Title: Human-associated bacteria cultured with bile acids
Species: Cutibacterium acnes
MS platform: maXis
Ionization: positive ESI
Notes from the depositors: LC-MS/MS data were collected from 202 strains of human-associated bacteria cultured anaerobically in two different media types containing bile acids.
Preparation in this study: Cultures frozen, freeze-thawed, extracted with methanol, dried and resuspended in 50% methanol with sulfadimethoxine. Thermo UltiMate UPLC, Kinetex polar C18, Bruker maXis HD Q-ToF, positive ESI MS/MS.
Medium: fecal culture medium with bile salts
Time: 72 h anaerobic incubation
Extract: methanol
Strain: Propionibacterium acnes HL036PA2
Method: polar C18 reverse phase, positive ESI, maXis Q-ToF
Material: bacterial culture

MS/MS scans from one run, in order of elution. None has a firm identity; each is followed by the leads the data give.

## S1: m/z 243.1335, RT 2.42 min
84.044,999[C4H6NO+] 84.082,147 86.097,945[C5H12N+] 87.099,127 91.053,163 96.081,77[C6H10N+] 110.072,105 116.067,75 129.062,109 130.065,151[C9H8N+] 141.100,103 144.102,78[C7H14NO2+] 197.131,302 225.122,95[C11H17N2O3+]
Interpretation: Likely formula C11H18N2O4 ([M+H]+, ion C11H19N2O4+). Likely class: Carboxylic acids and derivatives.

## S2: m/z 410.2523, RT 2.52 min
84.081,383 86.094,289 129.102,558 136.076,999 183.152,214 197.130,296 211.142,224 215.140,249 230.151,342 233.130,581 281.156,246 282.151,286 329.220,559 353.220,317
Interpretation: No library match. No formula scored well. Fragments with one fitting formula: 136.076 C8H10NO+, 84.081 C5H10N+.

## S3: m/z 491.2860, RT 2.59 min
86.095,123 120.080,97[C8H10N+] 127.088,166 136.074,663[C6H8N4+•] 137.078,106 143.121,166 155.080,174 183.149,101[C10H19N2O+] 229.154,999[C11H21N2O3+] 230.155,149 233.127,113[C13H17N2O2+] 235.142,273[C13H19N2O2+] 263.137,170[C14H19N2O3+] 320.162,101[C18H24O5+•]
Interpretation: Tentative composition C25H39N4O6+.
Structure candidates for C25H38N4O6 [M+H]+, most likely first: tyrosyl-l-valyl-l-prolyl-l-leucine, CC(C)CC(NC(=O)C1CCCN1C(=O)C(NC(=O)C(N)Cc1ccc(O)cc1)C(C)C)C(=O)O 23%; other 77%

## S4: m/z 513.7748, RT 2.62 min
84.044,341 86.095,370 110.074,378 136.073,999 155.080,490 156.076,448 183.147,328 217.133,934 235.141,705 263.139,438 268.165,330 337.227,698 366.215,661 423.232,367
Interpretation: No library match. No formula scored well. Fragments with one fitting formula: 156.076 C6H10N3O2+, 84.044 C4H6NO+.

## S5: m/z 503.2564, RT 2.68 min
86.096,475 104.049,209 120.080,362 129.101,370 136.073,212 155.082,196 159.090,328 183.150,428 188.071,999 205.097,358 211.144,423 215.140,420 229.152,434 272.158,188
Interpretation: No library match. No formula scored well. Fragments with one fitting formula: 120.080 C8H10N+, 104.049 C7H6N+, 86.096 C5H12N+.

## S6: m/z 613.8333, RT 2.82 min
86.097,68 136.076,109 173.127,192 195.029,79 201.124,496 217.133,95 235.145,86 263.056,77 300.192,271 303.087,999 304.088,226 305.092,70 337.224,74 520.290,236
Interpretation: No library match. No formula scored well. Fragments with one fitting formula: 136.076 C8H10NO+, 86.097 C5H12N+.

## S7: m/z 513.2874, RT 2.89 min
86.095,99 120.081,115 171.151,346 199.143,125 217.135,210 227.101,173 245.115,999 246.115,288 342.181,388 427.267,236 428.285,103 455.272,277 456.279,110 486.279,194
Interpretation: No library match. No formula scored well. Fragments with one fitting formula: 120.081 C8H10N+.

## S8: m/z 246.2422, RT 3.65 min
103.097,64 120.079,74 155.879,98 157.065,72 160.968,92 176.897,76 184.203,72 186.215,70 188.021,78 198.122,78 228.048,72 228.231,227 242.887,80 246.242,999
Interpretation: Tentative composition C14H32NO2+.
